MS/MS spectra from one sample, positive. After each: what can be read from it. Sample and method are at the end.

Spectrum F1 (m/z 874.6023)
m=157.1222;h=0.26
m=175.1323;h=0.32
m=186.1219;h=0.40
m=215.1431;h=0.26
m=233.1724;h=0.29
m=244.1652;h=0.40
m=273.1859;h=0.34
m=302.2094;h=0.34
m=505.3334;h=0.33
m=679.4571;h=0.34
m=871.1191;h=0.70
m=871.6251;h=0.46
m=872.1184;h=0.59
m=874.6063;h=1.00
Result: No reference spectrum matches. No confident formula. Small ions: 157.1222 C9H17O2+. Retention 629 s.

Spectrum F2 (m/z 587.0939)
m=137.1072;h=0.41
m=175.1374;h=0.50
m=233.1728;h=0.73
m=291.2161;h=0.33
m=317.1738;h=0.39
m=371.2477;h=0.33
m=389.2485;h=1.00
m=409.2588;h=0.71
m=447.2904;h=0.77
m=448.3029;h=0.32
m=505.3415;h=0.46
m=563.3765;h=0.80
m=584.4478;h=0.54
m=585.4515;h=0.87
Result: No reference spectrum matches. No confident formula. Small ions: 137.1072 C8H13N2+. Retention 634 s.

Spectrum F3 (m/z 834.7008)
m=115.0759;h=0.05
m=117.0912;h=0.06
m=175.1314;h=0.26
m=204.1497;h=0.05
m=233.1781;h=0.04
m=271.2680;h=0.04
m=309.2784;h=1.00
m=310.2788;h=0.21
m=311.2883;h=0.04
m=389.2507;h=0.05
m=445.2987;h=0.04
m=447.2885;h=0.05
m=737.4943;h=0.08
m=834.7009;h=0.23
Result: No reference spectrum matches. No confident formula. Small ions: 117.0912 C6H13O2+, 115.0759 C6H11O2+. Retention 624 s.

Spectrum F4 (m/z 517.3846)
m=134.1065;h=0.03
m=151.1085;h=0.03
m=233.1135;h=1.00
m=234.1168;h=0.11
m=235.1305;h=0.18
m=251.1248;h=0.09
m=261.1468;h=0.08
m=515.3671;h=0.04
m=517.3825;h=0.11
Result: C30H54NaO5+; most likely C30H54O5 as [M+Na]+. No structure assigned. Estimated probability 0.85. Retention 619 s.
Fragment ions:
- 233.1135 C12H18NaO3+
- 235.1305 C12H20NaO3+
- 251.1248 C12H20NaO4+
- 261.1468 C16H21O3+
- 517.3825 C30H54NaO5+ (precursor)

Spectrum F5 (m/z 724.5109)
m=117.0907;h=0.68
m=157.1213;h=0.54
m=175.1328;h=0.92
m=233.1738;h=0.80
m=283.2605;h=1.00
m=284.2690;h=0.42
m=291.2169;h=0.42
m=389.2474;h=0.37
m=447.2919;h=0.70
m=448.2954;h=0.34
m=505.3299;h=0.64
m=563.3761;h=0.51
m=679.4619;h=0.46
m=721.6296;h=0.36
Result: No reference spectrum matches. No confident formula. Small ions: 117.0907 C6H13O2+. Retention 638 s.

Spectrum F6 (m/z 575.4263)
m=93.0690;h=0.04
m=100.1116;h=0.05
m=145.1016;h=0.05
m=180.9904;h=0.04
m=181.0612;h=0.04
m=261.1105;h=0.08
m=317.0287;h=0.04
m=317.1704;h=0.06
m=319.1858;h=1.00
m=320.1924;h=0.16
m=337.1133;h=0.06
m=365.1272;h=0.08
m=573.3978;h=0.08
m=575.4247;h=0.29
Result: Best ion formula, uncertain: C33H60NaO6+. Estimated probability 0.53. Retention 621 s.
Fragment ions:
- 145.1016 C11H13+
- 317.1704 C17H26NaO4+
- 319.1858 C17H28NaO4+
- 575.4247 C33H60NaO6+ (precursor)

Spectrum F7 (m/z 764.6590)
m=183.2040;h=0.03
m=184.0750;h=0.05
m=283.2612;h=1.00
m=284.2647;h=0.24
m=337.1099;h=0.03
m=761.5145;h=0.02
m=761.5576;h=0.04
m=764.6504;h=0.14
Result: [M+NH4]+ of C43H86O9; a weak lead is CCCCCCCCCCCCCCCC(=O)OCCOCCOCCOCCOCCOCCOCCOCCCCCCCCCCCCC or something close to it. Estimated probability 0.52. Retention 629 s.
Ranked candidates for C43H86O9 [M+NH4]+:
- CCCCCCCCCCCCCCCC(=O)OCCOCCOCCOCCOCCOCCOCCOCCCCCCCCCCCCC: 52%
- other: 48%
Fragment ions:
- 184.0750 C12H10NO+
- 283.2612 C18H35O2+
- 764.6504 C43H90NO9+ (precursor)

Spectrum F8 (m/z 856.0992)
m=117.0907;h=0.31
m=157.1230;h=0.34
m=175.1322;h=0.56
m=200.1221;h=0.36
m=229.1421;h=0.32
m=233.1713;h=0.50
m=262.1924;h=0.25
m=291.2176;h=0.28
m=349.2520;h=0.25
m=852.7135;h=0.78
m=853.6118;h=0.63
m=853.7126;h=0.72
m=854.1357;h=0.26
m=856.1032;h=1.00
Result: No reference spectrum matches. No confident formula. Small ions: 117.0907 C6H13O2+. Retention 639 s.

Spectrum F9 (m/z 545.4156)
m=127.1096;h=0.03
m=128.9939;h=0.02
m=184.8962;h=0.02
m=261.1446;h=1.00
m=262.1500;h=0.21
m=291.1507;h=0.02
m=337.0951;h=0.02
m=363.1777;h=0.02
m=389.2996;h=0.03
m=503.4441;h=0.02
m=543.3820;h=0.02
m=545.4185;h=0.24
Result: Best ion formula, uncertain: C32H58NaO5+. Estimated probability 0.54. Retention 628 s.
Fragment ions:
- 261.1446 C14H22NaO3+
- 545.4185 C32H58NaO5+ (precursor)

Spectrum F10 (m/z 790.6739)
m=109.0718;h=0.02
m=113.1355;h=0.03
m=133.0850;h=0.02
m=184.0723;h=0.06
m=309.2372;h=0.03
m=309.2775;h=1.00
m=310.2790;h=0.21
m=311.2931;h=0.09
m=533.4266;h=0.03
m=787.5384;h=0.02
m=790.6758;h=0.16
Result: Best ion formula, uncertain: C45H92NO9+. Estimated probability 0.73. Retention 643 s.
Ranked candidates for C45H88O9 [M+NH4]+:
- CCCCCCCCC=CCCCCCCCC(=O)OCCOCCOCCOCCOCCOCCOCCOCCCCCCCCCCCCC (in silico): 13%
- other: 87%
Fragment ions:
- 309.2775 C20H37O2+
- 311.2931 C20H39O2+
- 790.6758 C45H92NO9+ (precursor)

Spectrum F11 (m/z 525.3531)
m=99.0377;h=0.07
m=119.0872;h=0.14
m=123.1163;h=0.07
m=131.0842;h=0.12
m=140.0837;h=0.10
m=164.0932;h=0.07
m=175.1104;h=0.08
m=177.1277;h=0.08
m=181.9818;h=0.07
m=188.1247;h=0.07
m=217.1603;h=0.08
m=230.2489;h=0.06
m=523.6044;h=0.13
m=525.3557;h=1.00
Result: Best ion formula, uncertain: C31H50NaO5+. This scan alone may not settle the call. Retention 644 s.

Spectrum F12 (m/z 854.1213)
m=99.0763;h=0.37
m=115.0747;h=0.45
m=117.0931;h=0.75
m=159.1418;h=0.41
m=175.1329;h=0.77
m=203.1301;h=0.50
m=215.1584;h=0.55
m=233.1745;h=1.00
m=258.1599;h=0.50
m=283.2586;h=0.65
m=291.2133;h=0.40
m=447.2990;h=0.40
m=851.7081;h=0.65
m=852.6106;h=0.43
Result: Best ion formula, uncertain: C24H39N7O19P3S+. Retention 639 s.

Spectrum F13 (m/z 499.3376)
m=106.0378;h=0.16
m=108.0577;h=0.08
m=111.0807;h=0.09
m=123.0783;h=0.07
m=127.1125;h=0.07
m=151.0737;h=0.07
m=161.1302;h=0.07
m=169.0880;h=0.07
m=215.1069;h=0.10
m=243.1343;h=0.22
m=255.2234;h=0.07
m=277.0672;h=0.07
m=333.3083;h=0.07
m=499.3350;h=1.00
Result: Best ion formula, uncertain: C29H48NaO5+. This ion alone may not settle the call. Retention 642 s.

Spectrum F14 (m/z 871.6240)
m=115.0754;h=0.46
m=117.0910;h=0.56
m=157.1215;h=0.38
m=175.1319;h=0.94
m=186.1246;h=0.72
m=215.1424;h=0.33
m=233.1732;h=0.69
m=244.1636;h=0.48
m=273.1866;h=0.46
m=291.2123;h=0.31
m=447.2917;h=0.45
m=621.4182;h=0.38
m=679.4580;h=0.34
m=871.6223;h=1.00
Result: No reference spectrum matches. No confident formula. Small ions: 117.0910 C6H13O2+, 115.0754 C6H11O2+. Retention 629 s.

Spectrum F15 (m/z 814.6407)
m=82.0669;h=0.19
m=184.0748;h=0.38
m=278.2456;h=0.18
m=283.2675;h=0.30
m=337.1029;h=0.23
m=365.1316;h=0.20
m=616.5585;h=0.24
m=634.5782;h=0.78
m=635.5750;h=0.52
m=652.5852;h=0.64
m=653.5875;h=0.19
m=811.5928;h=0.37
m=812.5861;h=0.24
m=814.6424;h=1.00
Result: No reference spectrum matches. No confident formula. Precursor loses C6H12O6 to 634.5782. Retention 637 s.

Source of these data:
Source: Homo sapiens
MS platform: maXis
Study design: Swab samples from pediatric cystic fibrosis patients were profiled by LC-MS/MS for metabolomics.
Clinical group: pediatric cystic fibrosis
Method: maXis LC-MS/MS
Project: Pediatric CF samples
